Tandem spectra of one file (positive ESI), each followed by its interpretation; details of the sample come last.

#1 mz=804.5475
peaks = {184.072: (1000, "C5H15NO4P+"), 804.545: (175, "C46H79NO8P+ precursor"), 621.482: 148, 146.981: 125, 745.468: 107, 746.471: (97, "C42H69NO8P+ (loss of C4H10)"), 619.551: 86, 749.503: (70, "C43H74O8P+ (loss of C3H5N)"), 185.073: 66, 599.505: 64, 91.054: (52, "C7H7+"), 622.492: 50, 183.132: 49, 139.154: 48, 395.018: 47, 465.815: 45, 109.104: 45, 442.239: 43}
ID: Likely the lipid PC 38:7 (C46H78NO8P, [M+H]+). (p = 0.89). Retention time: 13.0 min.

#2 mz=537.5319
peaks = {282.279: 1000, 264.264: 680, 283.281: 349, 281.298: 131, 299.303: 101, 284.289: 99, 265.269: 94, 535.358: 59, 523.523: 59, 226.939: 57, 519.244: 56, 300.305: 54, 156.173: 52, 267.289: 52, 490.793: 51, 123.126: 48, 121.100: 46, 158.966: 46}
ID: Composition C34H69N2O2+; not identified further. A better scan would help confirm this. Retention time: 14.0 min.

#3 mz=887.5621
peaks = {283.016: (1000, "C15H8O4P+"), 627.536: (753, "C41H71O4+"), 628.542: 533, 341.301: (420, "C21H41O3+"), 629.540: 371, 267.270: 268, 630.531: 231, 119.085: (214, "C9H11+"), 284.022: 174, 603.542: (173, "C36H76O4P+"), 184.070: 152, 885.548: 146, 604.537: 139, 269.225: (136, "C20H29+"), 625.528: 135, 171.119: 122, 885.990: 119, 342.307: 116}
ID: Likely the lipid PI 38:4 (C47H83O13P, [M+H]+). (p = 0.75). Retention time: 12.9 min.

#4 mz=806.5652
peaks = {184.073: (1000, "C5H15NO4P+"), 623.504: 170, 146.983: (136, "C4H4O4P+"), 806.574: (119, "C46H81NO8P+ precursor"), 185.079: 80, 747.484: 79, 624.497: 60, 621.475: 53, 804.536: 53, 715.520: (46, "C40H76O8P+ (loss of C6H5N)"), 365.276: 46, 601.502: 42, 439.235: 41, 364.790: 41, 748.502: 41, 362.236: 40, 619.556: 40, 601.538: 39}
ID: Likely the lipid PC 38:6 (C46H80NO8P, [M+H]+). (p = 0.75). Retention time: 13.5 min.

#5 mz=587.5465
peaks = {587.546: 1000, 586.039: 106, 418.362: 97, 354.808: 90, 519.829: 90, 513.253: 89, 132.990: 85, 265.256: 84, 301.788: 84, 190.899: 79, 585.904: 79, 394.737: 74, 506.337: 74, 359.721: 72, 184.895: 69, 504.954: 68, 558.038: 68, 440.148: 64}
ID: Ion formula probably C36H72N2NaO2+. Another ion of the same compound would help confirm this. Retention time: 14.4 min.

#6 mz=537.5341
peaks = {282.278: (1000, "C18H36NO+"), 264.267: (872, "C18H34N+"), 283.285: 552, 299.303: (249, "C18H39N2O+"), 281.291: 230, 252.271: 193, 265.269: 165, 253.262: (124, "C16H33N2+"), 266.278: 102, 519.521: (100, "C34H67N2O+ (loss of H2O)"), 254.261: 99, 230.137: 94, 185.892: 91, 215.026: 85, 303.994: 85, 284.822: 83, 285.232: 81, 297.001: 80}
ID: Ion formula probably C34H69N2O2+. (p = 0.63). Retention time: 14.1 min.
Candidates for C34H68N2O2 [M+H]+, with the chance of each: N-[2-(hexadecanoylamino)ethyl]hexadecanamide, CCCCCCCCCCCCCCCC(=O)NCCNC(=O)CCCCCCCCCCCCCCC 32%; N-(2-aminoethyl)-N-hexadecanoylhexadecanamide, CCCCCCCCCCCCCCCC(=O)N(CCN)C(=O)CCCCCCCCCCCCCCC 4%; something else 64%

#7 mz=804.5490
peaks = {184.072: (1000, "C5H15NO4P+"), 146.989: 84, 621.482: 71, 804.555: (70, "C46H79NO8P+ precursor"), 745.476: (70, "C43H70O8P+ (loss of C3H9N)"), 601.515: (67, "C39H69O4+"), 619.560: 56, 125.000: (44, "C2H6O4P+"), 751.536: 37, 603.529: 36, 605.546: 36, 339.284: 35, 301.007: 34, 802.525: 34, 82.928: 32, 580.334: 32, 603.698: 32, 617.529: 32}
ID: Likely the lipid PC 38:7 (C46H78NO8P, [M+H]+). (p = 0.85). Retention time: 13.1 min.

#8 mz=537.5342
peaks = {282.279: (1000, "C18H36NO+"), 264.267: (375, "C18H34N+"), 283.283: 271, 299.303: (206, "C18H39N2O+"), 265.275: 205, 281.293: (121, "C18H37N2+"), 284.291: 72, 252.269: (59, "C17H34N+"), 300.312: 56, 522.512: 52, 256.266: 46, 520.483: 39, 95.085: 34, 135.006: 34, 246.924: 34, 256.854: 34, 476.881: 32, 257.004: 31}
ID: Ion formula probably C34H69N2O2+. (p = 0.63). Retention time: 14.0 min.
Candidates for C34H68N2O2 [M+H]+, with the chance of each: N-[2-(hexadecanoylamino)ethyl]hexadecanamide, CCCCCCCCCCCCCCCC(=O)NCCNC(=O)CCCCCCCCCCCCCCC 33%; N-(2-aminoethyl)-N-hexadecanoylhexadecanamide, CCCCCCCCCCCCCCCC(=O)N(CCN)C(=O)CCCCCCCCCCCCCCC 4%; something else 63%

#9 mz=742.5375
peaks = {184.072: (1000, "C5H15NO4P+"), 599.507: (341, "C39H67O4+ (loss of C2H10NO4P)"), 603.531: (284, "C39H71O4+ (loss of C2H6NO4P)"), 601.519: (180, "C39H69O4+ (loss of C2H8NO4P)"), 600.510: 152, 605.545: 135, 339.287: (118, "C21H39O3+"), 602.519: 118, 129.067: 105, 582.513: 103, 341.303: (99, "C21H41O3+"), 149.138: 95, 604.531: (95, "C38H70NO4+ (loss of C3H7O4P)"), 195.002: 91, 120.973: 82, 146.985: (82, "C4H4O4P+"), 343.094: 82, 508.381: 82}
ID: Ion formula probably C41H77NO8P+. (p = 0.83). Retention time: 13.0 min.

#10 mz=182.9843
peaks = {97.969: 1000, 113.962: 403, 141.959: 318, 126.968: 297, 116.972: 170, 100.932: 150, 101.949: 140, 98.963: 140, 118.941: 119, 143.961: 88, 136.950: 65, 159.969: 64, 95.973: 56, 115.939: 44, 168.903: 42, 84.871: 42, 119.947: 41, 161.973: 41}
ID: Likely inorganic or metal-containing ion. (p = 0.80). Retention time: 16.8 min.

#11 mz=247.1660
peaks = {124.087: (1000, "C6H10N3+ (loss of C6H9N3)"), 148.086: (325, "C8H10N3+ (loss of C4H9N3)"), 165.112: (146, "C8H13N4+ (loss of C4H6N2)"), 107.059: (130, "C6H7N2+ (loss of C6H12N4)"), 125.088: 89, 189.113: (43, "C10H13N4+ (loss of C2H6N2)")}
ID: Ion formula probably C12H19N6+. (p = 0.74). Retention time: 16.3 min.

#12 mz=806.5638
peaks = {184.072: (1000, "C5H15NO4P+"), 806.557: 182, 185.075: 139, 625.514: 118, 749.505: (92, "C43H74O8P+ (loss of C3H7N)"), 264.278: 78, 146.980: 72, 247.239: (68, "C18H31+"), 627.536: (66, "C41H71O4+ (loss of C5H10NO4P)"), 617.535: 60, 541.996: 52, 471.978: 51, 245.219: 50, 149.133: (48, "C11H17+"), 200.050: 48, 175.141: 46, 204.008: 45, 387.307: 45}
ID: Likely formula C46H80NO8P ([M+H]+, ion C46H81NO8P+). (p = 0.82). Retention time: 12.8 min.

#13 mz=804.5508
peaks = {184.072: (1000, "C5H15NO4P+"), 621.479: 145, 146.981: 139, 185.075: 125, 125.002: 123, 745.462: 112, 619.567: (81, "C40H75O4+ (loss of C6H4NO4P)"), 605.552: 71, 804.543: (70, "C46H79NO8P+ precursor"), 601.514: 62, 606.545: (61, "C38H72NO4+ (loss of C8H7O4P)"), 245.066: 56, 622.485: 55, 165.165: 54, 186.019: 54, 200.030: (53, "C4H11NO6P+"), 649.600: 52, 768.749: 51}
ID: Likely formula C46H78NO8P ([M+H]+, ion C46H79NO8P+). Class: Glycerophospholipids. (p = 0.82). Retention time: 13.1 min.

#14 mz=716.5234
peaks = {577.518: (1000, "C37H69O4+ (loss of C2H6NO4P)"), 575.499: (587, "C37H67O4+ (loss of C2H8NO4P)"), 184.071: (333, "C5H15NO4P+"), 576.503: 327, 578.533: 217, 240.279: 117, 163.146: 114, 109.099: 105, 135.112: 103, 577.050: 102, 699.577: 102, 404.760: 100, 155.142: (98, "C10H19O+"), 284.811: 95, 252.272: 93, 99.082: 91, 308.309: 91, 362.028: 91}
ID: Ion formula probably C39H75NO8P+. (p = 0.79). Retention time: 13.5 min.

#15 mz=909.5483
peaks = {283.019: 1000, 184.075: 277, 909.545: (254, "C47H83NaO13P+ precursor"), 651.526: 216, 627.531: 194, 341.304: (184, "C21H41O3+"), 649.522: 182, 286.991: (154, "C8H9NaO8P+"), 284.030: 109, 650.510: 108, 629.542: 105, 907.530: 104, 337.262: 100, 139.142: 94, 387.949: 94, 667.509: 92, 668.524: 91, 458.209: 86}
ID: Tentatively the lipid PI 38:4 (C47H83O13P, [M+Na]+). (p = 0.58). Retention time: 12.9 min.

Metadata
Organism or sample type: Homo sapiens
MS platform: maXis
Preparation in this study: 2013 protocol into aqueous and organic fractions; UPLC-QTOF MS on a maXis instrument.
Method: aqueous extract, maXis
Material: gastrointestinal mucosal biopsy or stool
Title: Human dataset
Repository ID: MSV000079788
